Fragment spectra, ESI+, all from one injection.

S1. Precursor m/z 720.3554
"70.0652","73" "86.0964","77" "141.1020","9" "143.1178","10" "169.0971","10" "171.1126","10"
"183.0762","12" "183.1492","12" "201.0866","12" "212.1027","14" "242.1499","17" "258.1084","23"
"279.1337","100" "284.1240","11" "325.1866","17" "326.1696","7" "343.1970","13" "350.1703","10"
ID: Candidate ion formulas, none certain: C32H54N3O15+, score 0.12. Fragments with one fitting formula: 171.1126 C8H15N2O2+, 169.0971 C8H13N2O2+, 143.1178 C7H15N2O+, 141.1020 C7H13N2O+, 86.0964 C5H12N+, 70.0652 C4H8N+. Often a marker: 86.0964 (leucine or isoleucine immonium), 70.0652 (proline immonium); isomers are possible. Retention time: 3.1 min.

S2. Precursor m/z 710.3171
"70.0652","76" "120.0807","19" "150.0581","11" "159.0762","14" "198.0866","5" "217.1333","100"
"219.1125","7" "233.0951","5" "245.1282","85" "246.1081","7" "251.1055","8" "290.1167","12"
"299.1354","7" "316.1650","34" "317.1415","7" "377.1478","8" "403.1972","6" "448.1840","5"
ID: Fragments with one fitting formula: 159.0762 C6H11N2O3+, 120.0807 C8H10N+, 70.0652 C4H8N+. Often a marker: 120.0807 (phenylalanine immonium), 70.0652 (proline immonium); isomers are possible. Retention time: 3.0 min.

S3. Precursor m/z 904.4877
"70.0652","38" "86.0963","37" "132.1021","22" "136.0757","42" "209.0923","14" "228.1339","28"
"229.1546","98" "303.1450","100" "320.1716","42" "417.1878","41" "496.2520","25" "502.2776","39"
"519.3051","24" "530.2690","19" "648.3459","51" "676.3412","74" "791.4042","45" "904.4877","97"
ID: Fragments with one fitting formula: 136.0757 C8H10NO+, 132.1021 C6H14NO2+, 86.0963 C5H12N+, 70.0652 C4H8N+. Often a marker: 136.0757 (tyrosine immonium), 86.0963 (leucine or isoleucine immonium), 70.0652 (proline immonium); isomers are possible. Retention time: 3.1 min.

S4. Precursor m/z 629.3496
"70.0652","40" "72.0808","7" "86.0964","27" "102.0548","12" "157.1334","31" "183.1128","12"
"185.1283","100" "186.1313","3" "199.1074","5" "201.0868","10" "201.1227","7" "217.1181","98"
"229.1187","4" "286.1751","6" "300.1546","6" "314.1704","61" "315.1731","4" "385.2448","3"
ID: Candidate ion formulas, none certain: C28H49N6O10+, score 0.20. Fragments with one fitting formula: 157.1334 C8H17N2O+, 102.0548 C4H8NO2+, 86.0964 C5H12N+, 72.0808 C4H10N+, 70.0652 C4H8N+. Often a marker: 86.0964 (leucine or isoleucine immonium), 70.0652 (proline immonium); isomers are possible. Retention time: 2.9 min.

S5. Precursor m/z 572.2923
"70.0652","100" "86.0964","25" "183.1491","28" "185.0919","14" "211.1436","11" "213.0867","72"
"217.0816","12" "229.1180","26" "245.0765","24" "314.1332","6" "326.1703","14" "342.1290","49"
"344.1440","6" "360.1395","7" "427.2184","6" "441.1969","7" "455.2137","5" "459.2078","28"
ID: Fragments with one fitting formula: 86.0964 C5H12N+, 70.0652 C4H8N+. Often a marker: 86.0964 (leucine or isoleucine immonium), 70.0652 (proline immonium); isomers are possible. Retention time: 2.9 min.

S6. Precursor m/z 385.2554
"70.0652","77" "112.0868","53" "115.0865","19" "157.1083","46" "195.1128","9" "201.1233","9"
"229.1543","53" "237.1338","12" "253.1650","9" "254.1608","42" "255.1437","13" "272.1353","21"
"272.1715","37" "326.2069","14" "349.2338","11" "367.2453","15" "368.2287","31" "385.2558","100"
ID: [M+H]+ of C17H32N6O4; a weak lead is Ile-Pro-Arg, CCC(C)C(N)C(=O)N1CCCC1C(=O)NC(CCCN=C(N)N)C(=O)O or something close to it. Retention time: 3.0 min.
Fragment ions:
- m/z 70.0652 C4H8N+
- m/z 112.0868 C5H10N3+
- m/z 115.0865 C5H11N2O+
- m/z 157.1083 C6H13N4O+
- m/z 195.1128 C10H15N2O2+
- m/z 201.1233 C9H17N2O3+
- m/z 229.1543 C11H21N2O3+
- m/z 237.1338 C11H17N4O2+
- m/z 253.1650 C12H21N4O2+
- m/z 254.1608 C11H20N5O2+
- m/z 272.1353 C10H18N5O4+
- m/z 272.1715 C11H22N5O3+
- m/z 326.2069 C16H28N3O4+ (loss of CH5N3)
- m/z 349.2338 C17H29N6O2+ (loss of 2 H2O)
- m/z 367.2453 C17H31N6O3+ (loss of H2O)
- m/z 368.2287 C17H30N5O4+ (loss of NH3)
- m/z 385.2558 precursor

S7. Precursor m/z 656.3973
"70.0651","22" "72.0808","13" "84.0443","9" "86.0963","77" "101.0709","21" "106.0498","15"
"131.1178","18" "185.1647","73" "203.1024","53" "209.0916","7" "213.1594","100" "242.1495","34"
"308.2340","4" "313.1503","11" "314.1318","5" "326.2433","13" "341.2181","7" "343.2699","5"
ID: Ion formula probably C30H54N7O9+. Another ion of the same compound would help confirm this. Retention time: 3.1 min.
Fragment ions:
- m/z 70.0651 C4H8N+
- m/z 72.0808 C4H10N+
- m/z 84.0443 C4H6NO+
- m/z 86.0963 C5H12N+
- m/z 101.0709 C4H9N2O+
- m/z 106.0498 C3H8NO3+
- m/z 131.1178 C6H15N2O+
- m/z 185.1647 C10H21N2O+
- m/z 203.1024 C8H15N2O4+
- m/z 209.0916 C10H13N2O3+
- m/z 213.1594 C11H21N2O2+
- m/z 242.1495 C11H20N3O3+
- m/z 308.2340 C17H30N3O2+
- m/z 313.1503 C13H21N4O5+
- m/z 326.2433 C17H32N3O3+
- m/z 341.2181 C16H29N4O4+
- m/z 343.2699 C17H35N4O3+

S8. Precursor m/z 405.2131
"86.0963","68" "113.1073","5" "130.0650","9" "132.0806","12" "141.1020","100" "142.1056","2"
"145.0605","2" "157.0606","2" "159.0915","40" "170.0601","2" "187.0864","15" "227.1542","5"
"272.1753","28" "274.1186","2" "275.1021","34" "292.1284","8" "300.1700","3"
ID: [M+H]+ of C20H28N4O5; a weak lead is CCC(C)C(N)C(=O)NC(Cc1c[nH]c2ccccc12)C(=O)NC(CO)C(=O)O or something close to it. Retention time: 3.0 min.
Possible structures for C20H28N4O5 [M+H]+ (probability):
- 0.08 CC(C)CC(N)C(=O)NC(Cc1c[nH]c2ccccc12)C(=O)NC(CO)C(=O)O
- 0.04 CCC(C)C(N)C(=O)NC(Cc1c[nH]c2ccccc12)C(=O)NC(CO)C(=O)O
- 0.88 other
Fragment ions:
- m/z 86.0963 C5H12N+
- m/z 113.1073 C6H13N2+
- m/z 130.0650 C9H8N+
- m/z 132.0806 C9H10N+
- m/z 141.1020 C7H13N2O+
- m/z 159.0915 C10H11N2+
- m/z 187.0864 C11H11N2O+
- m/z 227.1542 C15H19N2+
- m/z 272.1753 C16H22N3O+
- m/z 275.1021 C14H15N2O4+
- m/z 292.1284 C14H18N3O4+

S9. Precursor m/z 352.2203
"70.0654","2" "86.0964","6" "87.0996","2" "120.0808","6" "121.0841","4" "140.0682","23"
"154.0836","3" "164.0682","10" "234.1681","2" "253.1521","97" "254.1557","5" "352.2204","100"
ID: Likely formula C16H31N3O4 ([M+Na]+, ion C16H31N3NaO4+). Retention time: 3.1 min.
Fragment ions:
- m/z 86.0964 C5H12N+
- m/z 120.0808 C8H10N+
- m/z 140.0682 C5H11NNaO2+
- m/z 164.0682 C7H11NNaO2+
- m/z 253.1521 C11H22N2NaO3+ (loss of C5H9NO)
- m/z 352.2204 precursor

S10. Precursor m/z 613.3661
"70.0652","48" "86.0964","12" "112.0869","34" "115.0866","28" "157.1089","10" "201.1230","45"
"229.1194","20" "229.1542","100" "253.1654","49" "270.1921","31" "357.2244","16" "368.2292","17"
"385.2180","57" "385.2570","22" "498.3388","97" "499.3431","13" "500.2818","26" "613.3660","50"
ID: Ion formula probably C27H49N8O8+. Retention time: 3.0 min.
Fragment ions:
- m/z 70.0652 C4H8N+
- m/z 86.0964 C5H12N+
- m/z 112.0869 C5H10N3+
- m/z 115.0866 C5H11N2O+
- m/z 157.1089 C6H13N4O+
- m/z 201.1230 C9H17N2O3+
- m/z 229.1194 C11H13N6+
- m/z 229.1542 C11H21N2O3+
- m/z 270.1921 C12H24N5O2+
- m/z 357.2244 C15H29N6O4+
- m/z 368.2292 C17H30N5O4+
- m/z 385.2570 C19H35N3O5+•
- m/z 498.3388 C23H44N7O5+
- m/z 500.2818 C21H38N7O7+
- m/z 613.3660 precursor

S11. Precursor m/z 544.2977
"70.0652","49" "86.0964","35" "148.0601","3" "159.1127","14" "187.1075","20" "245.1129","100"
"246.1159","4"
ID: Ion formula probably C24H42N5O9+. Retention time: 3.0 min.
Fragment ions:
- m/z 70.0652 C4H8N+
- m/z 86.0964 C5H12N+
- m/z 159.1127 C7H15N2O2+
- m/z 187.1075 C8H15N2O3+
- m/z 245.1129 C10H17N2O5+

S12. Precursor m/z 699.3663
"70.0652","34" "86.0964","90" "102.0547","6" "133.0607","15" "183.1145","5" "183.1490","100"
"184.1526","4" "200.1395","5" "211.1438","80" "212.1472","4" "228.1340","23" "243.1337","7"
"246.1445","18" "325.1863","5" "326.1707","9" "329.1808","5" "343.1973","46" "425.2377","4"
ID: Candidate ion formulas, none certain: C29H55N4O15+, score 0.24. Fragments with one fitting formula: 102.0547 C4H8NO2+, 86.0964 C5H12N+, 70.0652 C4H8N+. Often a marker: 86.0964 (leucine or isoleucine immonium), 70.0652 (proline immonium); isomers are possible. Retention time: 3.0 min.

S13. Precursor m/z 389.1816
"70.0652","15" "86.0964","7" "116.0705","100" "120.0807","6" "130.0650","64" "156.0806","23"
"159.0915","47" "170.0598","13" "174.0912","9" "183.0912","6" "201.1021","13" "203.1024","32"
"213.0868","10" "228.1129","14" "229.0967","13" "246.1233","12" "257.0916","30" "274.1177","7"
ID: [M+H]+ of C19H24N4O5; probably NC(Cc1c[nH]c2ccccc12)C(=O)NC(CO)C(=O)N1CCCC1C(=O)O or a near isomer. Retention time: 2.9 min.
Possible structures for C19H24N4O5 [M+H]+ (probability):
- 0.77 NC(Cc1c[nH]c2ccccc12)C(=O)NC(CO)C(=O)N1CCCC1C(=O)O
- 0.23 other
Fragment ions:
- m/z 70.0652 C4H8N+
- m/z 86.0964 C5H12N+
- m/z 116.0705 C5H10NO2+
- m/z 120.0807 C8H10N+
- m/z 130.0650 C9H8N+
- m/z 156.0806 C11H10N+
- m/z 159.0915 C10H11N2+
- m/z 170.0598 C11H8NO+
- m/z 174.0912 C11H12NO+
- m/z 183.0912 C12H11N2+
- m/z 201.1021 C12H13N2O+
- m/z 203.1024 C8H15N2O4+
- m/z 213.0868 C9H13N2O4+
- m/z 228.1129 C13H14N3O+
- m/z 229.0967 C13H13N2O2+
- m/z 246.1233 C13H16N3O2+
- m/z 257.0916 C14H13N2O3+
- m/z 274.1177 C14H16N3O3+

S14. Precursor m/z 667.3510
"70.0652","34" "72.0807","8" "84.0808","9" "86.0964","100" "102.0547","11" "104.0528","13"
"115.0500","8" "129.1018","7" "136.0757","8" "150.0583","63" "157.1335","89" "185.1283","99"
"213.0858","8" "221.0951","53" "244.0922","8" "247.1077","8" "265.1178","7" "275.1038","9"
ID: Likely formula C14H27N3O4S ([2M+H]+, ion C28H55N6O8S2+). Another ion of the same compound would help confirm this. Retention time: 2.9 min.
Fragment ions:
- m/z 70.0652 C4H8N+
- m/z 72.0807 C4H10N+
- m/z 84.0808 C5H10N+
- m/z 86.0964 C5H12N+
- m/z 102.0547 C4H8NO2+
- m/z 104.0528 C4H10NS+
- m/z 115.0500 C4H7N2O2+
- m/z 129.1018 C6H13N2O+
- m/z 136.0757 C8H10NO+
- m/z 150.0583 C5H12NO2S+
- m/z 157.1335 C8H17N2O+
- m/z 185.1283 C9H17N2O2+
- m/z 244.0922 C9H14N3O5+
- m/z 247.1077 C13H15N2O3+
- m/z 265.1178 C13H17N2O4+
- m/z 275.1038 C15H11N6+

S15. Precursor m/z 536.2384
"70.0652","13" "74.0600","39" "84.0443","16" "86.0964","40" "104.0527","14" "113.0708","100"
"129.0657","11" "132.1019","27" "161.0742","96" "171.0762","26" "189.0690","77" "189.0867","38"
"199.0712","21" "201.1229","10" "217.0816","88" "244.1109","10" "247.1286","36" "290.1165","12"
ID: Ion formula probably C21H38N5O9S+. Retention time: 3.1 min.
Fragment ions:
- m/z 70.0652 C4H8N+
- m/z 74.0600 C3H8NO+
- m/z 84.0443 C4H6NO+
- m/z 86.0964 C5H12N+
- m/z 104.0527 C4H10NS+
- m/z 113.0708 C5H9N2O+
- m/z 129.0657 C5H9N2O2+
- m/z 132.1019 C6H14NO2+
- m/z 161.0742 C6H13N2OS+
- m/z 171.0762 C7H11N2O3+
- m/z 189.0867 C7H13N2O4+
- m/z 199.0712 C8H11N2O4+
- m/z 201.1229 C9H17N2O3+
- m/z 217.0816 C8H13N2O5+
- m/z 244.1109 C10H18N3O2S+
- m/z 247.1286 C10H19N2O5+

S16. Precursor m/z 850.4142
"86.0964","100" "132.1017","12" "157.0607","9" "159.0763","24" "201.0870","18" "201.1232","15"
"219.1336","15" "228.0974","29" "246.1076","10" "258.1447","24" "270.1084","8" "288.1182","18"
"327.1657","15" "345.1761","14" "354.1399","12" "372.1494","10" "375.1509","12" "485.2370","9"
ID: Fragments with one fitting formula: 159.0763 C6H11N2O3+, 157.0607 C6H9N2O3+, 132.1017 C6H14NO2+, 86.0964 C5H12N+. Often a marker: 86.0964 (leucine or isoleucine immonium); isomers are possible. Retention time: 3.0 min.

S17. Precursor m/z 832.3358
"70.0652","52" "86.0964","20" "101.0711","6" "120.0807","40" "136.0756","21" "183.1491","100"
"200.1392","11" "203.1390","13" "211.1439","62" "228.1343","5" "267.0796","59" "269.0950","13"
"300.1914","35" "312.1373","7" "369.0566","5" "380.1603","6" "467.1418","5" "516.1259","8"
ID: Fragments with one fitting formula: 136.0756 C8H10NO+, 120.0807 C8H10N+, 101.0711 C4H9N2O+, 86.0964 C5H12N+, 70.0652 C4H8N+. Often a marker: 136.0756 (tyrosine immonium), 120.0807 (phenylalanine immonium), 86.0964 (leucine or isoleucine immonium); isomers are possible. Retention time: 3.1 min.

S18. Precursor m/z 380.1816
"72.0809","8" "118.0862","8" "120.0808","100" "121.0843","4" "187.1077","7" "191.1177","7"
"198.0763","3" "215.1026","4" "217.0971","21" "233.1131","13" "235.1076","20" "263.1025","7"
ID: [M+H]+ of C18H25N3O6; probably Phe-Asp-Val, CC(C)C(NC(=O)C(CC(=O)O)NC(=O)C(N)Cc1ccccc1)C(=O)O or a near isomer. Likely class: Carboxylic acids and derivatives. Retention time: 3.1 min.
Possible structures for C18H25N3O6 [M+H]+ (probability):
- 0.72 Phe-Asp-Val, CC(C)C(NC(=O)C(CC(=O)O)NC(=O)C(N)Cc1ccccc1)C(=O)O
- 0.28 other
Fragment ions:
- m/z 72.0809 C4H10N+
- m/z 118.0862 C5H12NO2+
- m/z 120.0808 C8H10N+
- m/z 187.1077 C8H15N2O3+
- m/z 191.1177 C11H15N2O+
- m/z 217.0971 C12H13N2O2+
- m/z 233.1131 C9H17N2O5+
- m/z 235.1076 C12H15N2O3+
- m/z 263.1025 C13H15N2O4+

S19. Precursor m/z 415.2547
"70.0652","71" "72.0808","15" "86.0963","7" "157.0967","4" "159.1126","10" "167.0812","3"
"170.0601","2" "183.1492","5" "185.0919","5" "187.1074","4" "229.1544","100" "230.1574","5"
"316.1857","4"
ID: [M+H]+ of C19H34N4O6; a weak lead is CCC(C)C(NC(=O)C1CCCN1C(=O)C(NC(=O)C(N)CO)C(C)C)C(=O)O or something close to it. Retention time: 2.9 min.
Possible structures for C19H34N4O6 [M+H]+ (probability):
- 0.18 CCC(C)C(NC(=O)C1CCCN1C(=O)C(NC(=O)C(N)CO)C(C)C)C(=O)O
- 0.04 CCC(C)C(NC(=O)C1CCCN1C(=O)C(CO)NC(=O)C(N)C(C)C)C(=O)O (in silico)
- 0.78 other
Fragment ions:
- m/z 70.0652 C4H8N+
- m/z 72.0808 C4H10N+
- m/z 86.0963 C5H12N+
- m/z 159.1126 C7H15N2O2+
- m/z 183.1492 C10H19N2O+
- m/z 185.0919 C8H13N2O3+
- m/z 229.1544 C11H21N2O3+

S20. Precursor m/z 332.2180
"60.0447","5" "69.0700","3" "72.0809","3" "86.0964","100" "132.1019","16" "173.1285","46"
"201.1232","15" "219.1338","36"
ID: [M+H]+ of C15H29N3O5; a weak lead is Leu-Ser-Ile, CCC(C)C(NC(=O)C(CO)NC(=O)C(N)CC(C)C)C(=O)O or something close to it. Retention time: 3.2 min.
Possible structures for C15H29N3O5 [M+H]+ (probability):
- 0.11 Ile-Ser-Ile, CCC(C)C(N)C(=O)NC(CO)C(=O)NC(C(=O)O)C(C)CC
- 0.06 Leu-Ser-Leu, CC(C)CC(N)C(=O)NC(CO)C(=O)NC(CC(C)C)C(=O)O
- 0.04 Ile-Ser-Leu, CCC(C)C(N)C(=O)NC(CO)C(=O)NC(CC(C)C)C(=O)O
- 0.04 Leu-Ser-Ile, CCC(C)C(NC(=O)C(CO)NC(=O)C(N)CC(C)C)C(=O)O
- 0.75 other
Fragment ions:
- m/z 60.0447 C2H6NO+
- m/z 86.0964 C5H12N+
- m/z 132.1019 C6H14NO2+
- m/z 173.1285 C8H17N2O2+
- m/z 201.1232 C9H17N2O3+
- m/z 219.1338 C9H19N2O4+

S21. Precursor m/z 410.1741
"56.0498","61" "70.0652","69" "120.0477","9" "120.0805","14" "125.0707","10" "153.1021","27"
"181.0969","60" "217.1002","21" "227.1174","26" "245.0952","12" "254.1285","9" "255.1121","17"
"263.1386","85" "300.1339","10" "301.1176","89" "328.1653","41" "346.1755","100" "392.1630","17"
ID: Likely formula C19H27N3O5S ([M+H]+, ion C19H28N3O5S+). Retention time: 2.9 min.
Possible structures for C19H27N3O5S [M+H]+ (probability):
- 0.11 CS(=O)CCC(N)C(=O)N1CCCC1C(=O)NC(Cc1ccccc1)C(=O)O (in silico)
- 0.04 CS(=O)CCC(NC(=O)C1CCCN1)C(=O)NC(Cc1ccccc1)C(=O)O (in silico)
- 0.85 other
Fragment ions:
- m/z 56.0498 C3H6N+
- m/z 70.0652 C4H8N+
- m/z 120.0477 C4H10NOS+
- m/z 120.0805 C8H10N+
- m/z 125.0707 C6H9N2O+
- m/z 153.1021 C8H13N2O+
- m/z 181.0969 C9H13N2O2+
- m/z 227.1174 C14H15N2O+
- m/z 254.1285 C15H16N3O+
- m/z 255.1121 C15H15N2O2+
- m/z 263.1386 C14H19N2O3+
- m/z 300.1339 C16H18N3O3+
- m/z 301.1176 C16H17N2O4+
- m/z 328.1653 C18H22N3O3+ (loss of CH6O2S)
- m/z 346.1755 C18H24N3O4+ (loss of CH4OS)
- m/z 392.1630 C19H26N3O4S+ (loss of H2O)

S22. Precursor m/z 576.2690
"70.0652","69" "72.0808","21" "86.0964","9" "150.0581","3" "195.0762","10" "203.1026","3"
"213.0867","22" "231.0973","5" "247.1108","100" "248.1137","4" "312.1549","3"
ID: Fragments with one fitting formula: 86.0964 C5H12N+, 72.0808 C4H10N+, 70.0652 C4H8N+. Often a marker: 70.0652 (proline immonium); isomers are possible. Retention time: 2.9 min.

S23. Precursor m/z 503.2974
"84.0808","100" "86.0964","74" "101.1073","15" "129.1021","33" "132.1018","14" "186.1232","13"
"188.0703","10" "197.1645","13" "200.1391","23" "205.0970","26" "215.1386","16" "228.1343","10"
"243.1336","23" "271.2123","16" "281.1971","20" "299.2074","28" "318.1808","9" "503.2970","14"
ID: Likely formula C25H38N6O5 ([M+H]+, ion C25H39N6O5+). Likely class: Polypeptides. Retention time: 3.1 min.
Fragment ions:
- m/z 84.0808 C5H10N+
- m/z 86.0964 C5H12N+
- m/z 101.1073 C5H13N2+
- m/z 129.1021 C6H13N2O+
- m/z 132.1018 C6H14NO2+
- m/z 186.1232 C8H16N3O2+
- m/z 188.0703 C11H10NO2+
- m/z 197.1645 C11H21N2O+
- m/z 200.1391 C9H18N3O2+
- m/z 205.0970 C11H13N2O2+
- m/z 215.1386 C10H19N2O3+
- m/z 228.1343 C10H18N3O3+
- m/z 243.1336 C11H19N2O4+
- m/z 271.2123 C13H27N4O2+
- m/z 281.1971 C14H25N4O2+
- m/z 299.2074 C14H27N4O3+
- m/z 318.1808 C17H24N3O3+
- m/z 503.2970 precursor

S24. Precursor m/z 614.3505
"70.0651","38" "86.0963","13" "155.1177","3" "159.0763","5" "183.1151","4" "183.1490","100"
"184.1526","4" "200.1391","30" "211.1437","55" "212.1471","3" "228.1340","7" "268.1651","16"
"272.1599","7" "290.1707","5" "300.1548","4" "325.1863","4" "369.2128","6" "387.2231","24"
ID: Ion formula probably C27H48N7O9+. Retention time: 3.0 min.
Fragment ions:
- m/z 70.0651 C4H8N+
- m/z 86.0963 C5H12N+
- m/z 159.0763 C6H11N2O3+
- m/z 183.1490 C10H19N2O+
- m/z 200.1391 C9H18N3O2+
- m/z 211.1437 C11H19N2O2+
- m/z 228.1340 C10H18N3O3+
- m/z 268.1651 C13H22N3O3+
- m/z 272.1599 C12H22N3O4+
- m/z 290.1707 C12H24N3O5+
- m/z 300.1548 C13H22N3O5+
- m/z 387.2231 C17H31N4O6+

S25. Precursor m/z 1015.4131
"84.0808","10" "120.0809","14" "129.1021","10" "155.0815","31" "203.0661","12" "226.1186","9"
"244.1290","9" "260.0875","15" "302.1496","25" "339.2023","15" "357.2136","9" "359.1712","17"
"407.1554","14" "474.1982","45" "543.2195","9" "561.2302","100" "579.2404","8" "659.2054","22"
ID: Fragments with one fitting formula: 155.0815 C7H11N2O2+, 129.1021 C6H13N2O+, 120.0809 C8H10N+, 84.0808 C5H10N+. Retention time: 3.1 min.

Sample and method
Source given for the study: Mammalia
Acquired on: Q Exactive
Study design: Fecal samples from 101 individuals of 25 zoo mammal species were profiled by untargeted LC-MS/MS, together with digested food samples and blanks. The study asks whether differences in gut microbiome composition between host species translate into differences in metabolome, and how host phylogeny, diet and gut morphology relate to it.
Material: in vitro digested food
Extract: 50% methanol
Method: LC-MS/MS, Q Exactive, DDA
Project: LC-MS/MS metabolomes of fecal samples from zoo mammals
Tags: Feces
